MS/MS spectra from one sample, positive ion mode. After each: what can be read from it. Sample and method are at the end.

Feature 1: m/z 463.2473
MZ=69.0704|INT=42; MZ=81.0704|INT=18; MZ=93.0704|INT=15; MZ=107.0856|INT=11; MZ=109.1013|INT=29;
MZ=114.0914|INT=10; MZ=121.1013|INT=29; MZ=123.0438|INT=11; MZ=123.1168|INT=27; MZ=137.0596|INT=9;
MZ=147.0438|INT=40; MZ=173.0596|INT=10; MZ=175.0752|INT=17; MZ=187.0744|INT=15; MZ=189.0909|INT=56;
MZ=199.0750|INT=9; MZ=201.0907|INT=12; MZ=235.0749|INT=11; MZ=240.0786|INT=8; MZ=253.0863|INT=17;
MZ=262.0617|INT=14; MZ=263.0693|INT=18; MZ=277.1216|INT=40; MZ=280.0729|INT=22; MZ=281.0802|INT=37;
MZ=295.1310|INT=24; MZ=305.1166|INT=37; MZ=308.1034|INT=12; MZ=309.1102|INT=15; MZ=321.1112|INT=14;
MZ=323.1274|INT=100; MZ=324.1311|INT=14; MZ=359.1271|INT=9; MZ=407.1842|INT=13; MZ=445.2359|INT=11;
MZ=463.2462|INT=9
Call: By mass alone: 123.1168 C9H15+, 109.1013 C8H13+, 93.0704 C7H9+, 81.0704 C6H9+, 69.0704 C5H9+. Retention time: 4.8 min.

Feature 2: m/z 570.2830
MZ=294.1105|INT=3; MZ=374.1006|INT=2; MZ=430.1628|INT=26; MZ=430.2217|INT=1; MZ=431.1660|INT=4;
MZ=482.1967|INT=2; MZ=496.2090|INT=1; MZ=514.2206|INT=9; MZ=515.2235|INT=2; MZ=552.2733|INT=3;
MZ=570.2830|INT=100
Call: Not annotated. Retention time: 4.9 min.

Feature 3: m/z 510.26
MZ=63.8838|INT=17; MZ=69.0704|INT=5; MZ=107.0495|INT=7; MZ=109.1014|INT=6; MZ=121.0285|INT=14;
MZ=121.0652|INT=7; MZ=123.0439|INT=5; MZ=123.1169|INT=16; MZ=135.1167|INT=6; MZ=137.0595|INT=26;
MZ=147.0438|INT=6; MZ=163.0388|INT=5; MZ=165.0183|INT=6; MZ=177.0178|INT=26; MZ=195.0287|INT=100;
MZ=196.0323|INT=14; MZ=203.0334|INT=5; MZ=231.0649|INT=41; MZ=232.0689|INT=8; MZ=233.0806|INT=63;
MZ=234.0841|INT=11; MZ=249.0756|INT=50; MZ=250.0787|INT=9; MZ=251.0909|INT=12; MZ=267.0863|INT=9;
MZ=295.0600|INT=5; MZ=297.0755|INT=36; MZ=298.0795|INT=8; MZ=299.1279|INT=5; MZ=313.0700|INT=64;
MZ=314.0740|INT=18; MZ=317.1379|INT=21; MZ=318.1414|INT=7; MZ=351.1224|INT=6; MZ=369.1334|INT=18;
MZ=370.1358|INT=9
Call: By mass alone: 135.1167 C10H15+, 123.1169 C9H15+, 121.0652 C8H9O+, 109.1014 C8H13+, 107.0495 C7H7O+. Retention time: 4.7 min.

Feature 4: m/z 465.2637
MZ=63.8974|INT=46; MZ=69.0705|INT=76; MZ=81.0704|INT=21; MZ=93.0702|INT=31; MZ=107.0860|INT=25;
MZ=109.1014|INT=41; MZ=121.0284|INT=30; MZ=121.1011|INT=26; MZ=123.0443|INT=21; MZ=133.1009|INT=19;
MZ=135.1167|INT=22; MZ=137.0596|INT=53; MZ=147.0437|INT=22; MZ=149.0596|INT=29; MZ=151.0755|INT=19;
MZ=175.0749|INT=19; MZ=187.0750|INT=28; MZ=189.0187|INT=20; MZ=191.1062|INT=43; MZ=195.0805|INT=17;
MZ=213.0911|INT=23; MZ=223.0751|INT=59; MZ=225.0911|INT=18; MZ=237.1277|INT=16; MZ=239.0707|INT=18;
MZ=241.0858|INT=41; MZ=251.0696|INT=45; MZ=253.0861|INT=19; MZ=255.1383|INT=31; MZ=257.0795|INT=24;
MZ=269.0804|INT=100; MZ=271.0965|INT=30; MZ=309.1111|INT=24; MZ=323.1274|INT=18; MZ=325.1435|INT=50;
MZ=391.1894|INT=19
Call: By mass alone: 135.1167 C10H15+, 109.1014 C8H13+, 107.0860 C8H11+, 93.0702 C7H9+, 69.0705 C5H9+. Retention time: 4.7 min.

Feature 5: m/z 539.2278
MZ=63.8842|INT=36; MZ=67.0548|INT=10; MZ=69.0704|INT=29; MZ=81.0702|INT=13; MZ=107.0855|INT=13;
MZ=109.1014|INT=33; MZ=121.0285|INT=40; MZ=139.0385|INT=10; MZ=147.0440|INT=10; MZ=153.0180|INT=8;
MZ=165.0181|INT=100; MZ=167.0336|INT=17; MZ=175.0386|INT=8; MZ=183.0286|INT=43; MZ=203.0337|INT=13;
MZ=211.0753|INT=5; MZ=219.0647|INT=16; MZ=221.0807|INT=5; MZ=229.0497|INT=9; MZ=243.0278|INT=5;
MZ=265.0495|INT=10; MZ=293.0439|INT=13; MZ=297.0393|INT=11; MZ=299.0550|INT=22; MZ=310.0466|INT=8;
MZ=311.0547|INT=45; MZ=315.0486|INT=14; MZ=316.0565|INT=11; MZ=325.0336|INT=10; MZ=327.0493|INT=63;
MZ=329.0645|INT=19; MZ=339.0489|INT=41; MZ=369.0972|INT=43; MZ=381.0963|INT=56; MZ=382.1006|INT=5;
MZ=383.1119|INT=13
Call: By mass alone: 109.1014 C8H13+, 107.0855 C8H11+, 81.0702 C6H9+, 69.0704 C5H9+, 67.0548 C5H7+. Retention time: 4.8 min.

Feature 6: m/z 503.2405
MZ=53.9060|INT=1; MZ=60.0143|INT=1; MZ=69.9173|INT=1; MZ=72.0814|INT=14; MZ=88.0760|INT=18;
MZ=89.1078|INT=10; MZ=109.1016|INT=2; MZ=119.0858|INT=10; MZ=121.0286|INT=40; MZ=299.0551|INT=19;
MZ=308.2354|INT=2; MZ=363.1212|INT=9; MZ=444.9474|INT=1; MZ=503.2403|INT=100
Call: By mass alone: 119.0858 C9H11+, 109.1016 C8H13+, 89.1078 C4H13N2+, 88.0760 C4H10NO+, 72.0814 C4H10N+. Retention time: 4.9 min.

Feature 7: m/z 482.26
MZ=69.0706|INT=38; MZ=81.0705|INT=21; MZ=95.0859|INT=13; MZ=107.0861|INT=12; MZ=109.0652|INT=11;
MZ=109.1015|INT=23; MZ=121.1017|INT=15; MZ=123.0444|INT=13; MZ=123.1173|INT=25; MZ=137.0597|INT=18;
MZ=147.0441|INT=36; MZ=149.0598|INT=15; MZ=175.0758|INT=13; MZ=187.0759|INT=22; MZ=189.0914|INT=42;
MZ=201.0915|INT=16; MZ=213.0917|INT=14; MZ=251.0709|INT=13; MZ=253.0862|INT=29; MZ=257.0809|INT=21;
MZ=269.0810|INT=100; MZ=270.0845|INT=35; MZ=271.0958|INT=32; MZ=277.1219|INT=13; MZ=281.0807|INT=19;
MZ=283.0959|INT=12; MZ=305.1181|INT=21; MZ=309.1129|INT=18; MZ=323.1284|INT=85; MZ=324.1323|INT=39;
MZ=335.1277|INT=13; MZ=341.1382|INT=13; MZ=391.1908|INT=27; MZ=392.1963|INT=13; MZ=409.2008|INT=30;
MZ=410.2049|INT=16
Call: Ion formula C29H37O6+; adduct and structure open. The selected precursor is its M+1 isotope peak. Retention time: 4.9 min.

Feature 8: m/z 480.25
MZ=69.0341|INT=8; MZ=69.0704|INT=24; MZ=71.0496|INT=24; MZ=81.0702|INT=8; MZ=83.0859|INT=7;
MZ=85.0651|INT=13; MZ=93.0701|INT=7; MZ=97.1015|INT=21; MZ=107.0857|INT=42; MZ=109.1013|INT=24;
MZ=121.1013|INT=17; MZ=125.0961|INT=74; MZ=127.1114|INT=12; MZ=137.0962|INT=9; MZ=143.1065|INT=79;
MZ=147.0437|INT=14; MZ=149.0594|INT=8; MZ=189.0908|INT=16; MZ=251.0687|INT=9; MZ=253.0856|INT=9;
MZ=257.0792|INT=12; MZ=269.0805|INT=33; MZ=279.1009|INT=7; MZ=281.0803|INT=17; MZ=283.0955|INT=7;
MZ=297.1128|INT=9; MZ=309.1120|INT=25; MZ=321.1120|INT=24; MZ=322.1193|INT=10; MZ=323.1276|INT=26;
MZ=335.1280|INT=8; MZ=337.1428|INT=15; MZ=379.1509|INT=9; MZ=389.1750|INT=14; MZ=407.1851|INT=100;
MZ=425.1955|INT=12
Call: By mass alone: 143.1065 C8H15O2+, 125.0961 C8H13O+, 107.0857 C8H11+, 71.0496 C4H7O+, 69.0704 C5H9+. Retention time: 4.7 min.

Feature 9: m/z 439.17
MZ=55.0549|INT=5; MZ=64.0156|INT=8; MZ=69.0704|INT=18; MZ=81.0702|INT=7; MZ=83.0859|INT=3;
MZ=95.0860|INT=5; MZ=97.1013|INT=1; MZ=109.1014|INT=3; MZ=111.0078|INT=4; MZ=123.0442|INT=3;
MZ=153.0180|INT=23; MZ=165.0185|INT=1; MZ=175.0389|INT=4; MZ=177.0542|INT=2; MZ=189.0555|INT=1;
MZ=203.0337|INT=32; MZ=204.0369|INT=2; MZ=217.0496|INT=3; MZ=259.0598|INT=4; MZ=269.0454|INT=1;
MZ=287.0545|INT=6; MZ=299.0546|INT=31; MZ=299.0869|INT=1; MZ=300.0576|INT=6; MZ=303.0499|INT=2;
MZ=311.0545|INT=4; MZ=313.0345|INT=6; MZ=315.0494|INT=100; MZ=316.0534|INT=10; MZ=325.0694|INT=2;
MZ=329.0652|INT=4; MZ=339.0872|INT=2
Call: By mass alone: 81.0702 C6H9+, 69.0704 C5H9+. Retention time: 4.9 min.

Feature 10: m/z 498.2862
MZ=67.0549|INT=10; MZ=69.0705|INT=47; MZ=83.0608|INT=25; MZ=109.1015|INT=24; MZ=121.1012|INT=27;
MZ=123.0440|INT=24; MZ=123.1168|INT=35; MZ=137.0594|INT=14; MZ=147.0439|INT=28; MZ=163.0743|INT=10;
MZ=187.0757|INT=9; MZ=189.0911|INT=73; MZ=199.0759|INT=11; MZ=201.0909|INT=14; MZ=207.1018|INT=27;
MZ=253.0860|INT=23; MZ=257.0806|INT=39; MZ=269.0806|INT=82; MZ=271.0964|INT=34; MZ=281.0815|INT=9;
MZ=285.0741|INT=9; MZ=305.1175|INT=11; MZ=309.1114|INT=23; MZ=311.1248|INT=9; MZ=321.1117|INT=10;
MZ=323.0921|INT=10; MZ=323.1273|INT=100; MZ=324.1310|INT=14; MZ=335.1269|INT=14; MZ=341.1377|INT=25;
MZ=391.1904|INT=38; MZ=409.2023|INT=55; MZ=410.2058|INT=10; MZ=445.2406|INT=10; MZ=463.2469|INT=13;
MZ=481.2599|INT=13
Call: By mass alone: 123.1168 C9H15+, 123.0440 C7H7O2+, 109.1015 C8H13+, 83.0608 C4H7N2+, 69.0705 C5H9+. Retention time: 4.9 min.

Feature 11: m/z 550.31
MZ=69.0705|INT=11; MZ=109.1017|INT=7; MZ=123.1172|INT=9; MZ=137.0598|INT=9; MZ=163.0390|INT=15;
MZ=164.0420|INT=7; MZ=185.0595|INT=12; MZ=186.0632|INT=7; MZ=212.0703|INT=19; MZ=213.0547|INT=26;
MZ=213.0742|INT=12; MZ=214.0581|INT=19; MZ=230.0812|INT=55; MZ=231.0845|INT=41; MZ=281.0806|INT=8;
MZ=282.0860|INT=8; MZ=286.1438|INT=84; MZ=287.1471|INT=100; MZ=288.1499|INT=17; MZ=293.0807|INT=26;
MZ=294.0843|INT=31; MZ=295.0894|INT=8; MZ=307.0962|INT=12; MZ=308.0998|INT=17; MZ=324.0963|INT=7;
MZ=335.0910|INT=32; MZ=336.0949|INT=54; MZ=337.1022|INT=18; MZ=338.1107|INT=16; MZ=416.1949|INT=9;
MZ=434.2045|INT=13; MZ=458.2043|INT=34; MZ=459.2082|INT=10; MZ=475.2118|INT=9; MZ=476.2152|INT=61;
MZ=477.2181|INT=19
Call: By mass alone: 123.1172 C9H15+, 109.1017 C8H13+, 69.0705 C5H9+. Retention time: 4.9 min.

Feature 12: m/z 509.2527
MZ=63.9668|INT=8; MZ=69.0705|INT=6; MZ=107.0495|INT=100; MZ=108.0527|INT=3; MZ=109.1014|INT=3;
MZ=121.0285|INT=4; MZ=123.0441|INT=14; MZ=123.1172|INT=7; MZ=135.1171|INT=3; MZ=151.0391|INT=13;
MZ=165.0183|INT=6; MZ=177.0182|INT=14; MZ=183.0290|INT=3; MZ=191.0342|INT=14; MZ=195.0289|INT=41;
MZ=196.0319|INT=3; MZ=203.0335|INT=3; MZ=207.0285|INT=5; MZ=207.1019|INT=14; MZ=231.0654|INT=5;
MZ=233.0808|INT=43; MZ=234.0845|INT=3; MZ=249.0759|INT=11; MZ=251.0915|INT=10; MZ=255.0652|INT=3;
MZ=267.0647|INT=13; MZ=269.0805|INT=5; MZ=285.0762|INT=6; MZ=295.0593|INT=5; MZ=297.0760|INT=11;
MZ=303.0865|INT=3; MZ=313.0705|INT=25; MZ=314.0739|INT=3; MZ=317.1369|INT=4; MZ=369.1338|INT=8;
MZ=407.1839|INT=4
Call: By mass alone: 123.1172 C9H15+, 123.0441 C7H7O2+, 107.0495 C7H7O+. Retention time: 4.9 min.

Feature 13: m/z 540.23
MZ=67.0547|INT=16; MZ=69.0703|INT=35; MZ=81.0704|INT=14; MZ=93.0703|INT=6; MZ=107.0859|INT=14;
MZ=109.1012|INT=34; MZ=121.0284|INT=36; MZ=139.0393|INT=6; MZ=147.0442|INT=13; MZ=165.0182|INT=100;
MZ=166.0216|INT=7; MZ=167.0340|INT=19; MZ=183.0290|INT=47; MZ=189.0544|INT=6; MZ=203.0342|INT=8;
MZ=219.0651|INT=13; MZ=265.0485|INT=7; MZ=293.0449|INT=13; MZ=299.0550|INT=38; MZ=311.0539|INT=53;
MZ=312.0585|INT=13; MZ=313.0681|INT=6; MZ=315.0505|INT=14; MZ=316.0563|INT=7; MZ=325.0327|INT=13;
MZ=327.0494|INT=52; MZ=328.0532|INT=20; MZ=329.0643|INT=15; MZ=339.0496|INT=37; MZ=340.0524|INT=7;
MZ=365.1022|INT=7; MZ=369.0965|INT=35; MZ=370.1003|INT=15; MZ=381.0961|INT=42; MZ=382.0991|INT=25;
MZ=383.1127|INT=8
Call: Tentative composition C30H35O9+. The selected precursor is its M+1 isotope peak. Retention time: 4.8 min.

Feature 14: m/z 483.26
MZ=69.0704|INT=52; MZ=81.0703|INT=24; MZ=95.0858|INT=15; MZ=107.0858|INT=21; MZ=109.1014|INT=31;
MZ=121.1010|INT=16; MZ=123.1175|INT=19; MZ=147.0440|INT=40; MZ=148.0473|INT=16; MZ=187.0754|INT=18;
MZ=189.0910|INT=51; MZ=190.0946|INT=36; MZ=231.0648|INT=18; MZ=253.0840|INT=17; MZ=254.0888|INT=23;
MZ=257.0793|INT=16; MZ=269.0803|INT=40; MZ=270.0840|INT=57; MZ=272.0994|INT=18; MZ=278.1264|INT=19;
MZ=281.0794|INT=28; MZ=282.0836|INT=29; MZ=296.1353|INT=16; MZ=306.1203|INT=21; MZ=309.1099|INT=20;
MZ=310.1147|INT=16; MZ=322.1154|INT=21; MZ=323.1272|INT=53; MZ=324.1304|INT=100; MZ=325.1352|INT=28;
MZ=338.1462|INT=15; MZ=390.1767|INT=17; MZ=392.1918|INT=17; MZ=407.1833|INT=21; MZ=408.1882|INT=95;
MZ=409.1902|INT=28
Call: By mass alone: 123.1175 C9H15+, 109.1014 C8H13+, 107.0858 C8H11+, 81.0703 C6H9+, 69.0704 C5H9+. Retention time: 4.8 min.

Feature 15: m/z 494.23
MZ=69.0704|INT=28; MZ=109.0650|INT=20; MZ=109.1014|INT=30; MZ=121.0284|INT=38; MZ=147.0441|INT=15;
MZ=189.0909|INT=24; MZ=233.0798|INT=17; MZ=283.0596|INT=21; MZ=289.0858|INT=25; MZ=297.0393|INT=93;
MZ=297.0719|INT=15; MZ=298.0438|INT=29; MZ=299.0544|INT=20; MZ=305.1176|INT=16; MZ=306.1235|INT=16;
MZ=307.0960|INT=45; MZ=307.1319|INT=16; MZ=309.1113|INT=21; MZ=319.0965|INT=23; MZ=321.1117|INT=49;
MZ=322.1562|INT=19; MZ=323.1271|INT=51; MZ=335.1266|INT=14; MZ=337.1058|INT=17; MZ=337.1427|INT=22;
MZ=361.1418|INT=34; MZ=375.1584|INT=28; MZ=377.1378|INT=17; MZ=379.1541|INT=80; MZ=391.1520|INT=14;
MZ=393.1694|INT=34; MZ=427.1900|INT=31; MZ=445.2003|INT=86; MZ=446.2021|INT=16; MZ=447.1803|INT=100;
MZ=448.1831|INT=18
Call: By mass alone: 109.1014 C8H13+, 109.0650 C7H9O+, 69.0704 C5H9+. Retention time: 4.8 min.

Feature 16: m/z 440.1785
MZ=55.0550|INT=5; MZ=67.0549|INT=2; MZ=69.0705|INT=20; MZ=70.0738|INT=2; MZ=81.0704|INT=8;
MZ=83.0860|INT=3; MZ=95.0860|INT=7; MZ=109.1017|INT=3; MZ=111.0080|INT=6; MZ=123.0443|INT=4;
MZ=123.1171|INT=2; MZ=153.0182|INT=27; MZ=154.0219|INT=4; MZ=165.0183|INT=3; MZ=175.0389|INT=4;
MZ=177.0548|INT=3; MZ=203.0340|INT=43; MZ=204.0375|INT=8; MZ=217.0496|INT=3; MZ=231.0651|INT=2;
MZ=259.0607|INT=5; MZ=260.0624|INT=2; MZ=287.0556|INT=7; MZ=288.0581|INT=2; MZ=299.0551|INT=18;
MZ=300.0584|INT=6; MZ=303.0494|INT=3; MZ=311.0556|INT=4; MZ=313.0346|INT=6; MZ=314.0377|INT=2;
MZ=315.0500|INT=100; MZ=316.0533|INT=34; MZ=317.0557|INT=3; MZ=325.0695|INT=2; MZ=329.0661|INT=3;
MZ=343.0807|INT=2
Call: Tentative composition C25H27O7+. The selected precursor is its M+1 isotope peak. Retention time: 4.9 min.

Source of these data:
Sample origin: Euphorbiaceae
Acquired on: Q-Exactive Plus
Study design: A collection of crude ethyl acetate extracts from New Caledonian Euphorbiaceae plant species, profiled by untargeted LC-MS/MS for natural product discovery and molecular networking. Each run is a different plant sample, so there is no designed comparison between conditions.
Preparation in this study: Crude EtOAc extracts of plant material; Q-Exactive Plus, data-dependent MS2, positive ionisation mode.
Material: plant crude extract
Setting: New Caledonia
Method: Q-Exactive Plus, ddMS2, positive mode
Extract: ethyl acetate
Project: New Caledonian Euphorbiaceae part1
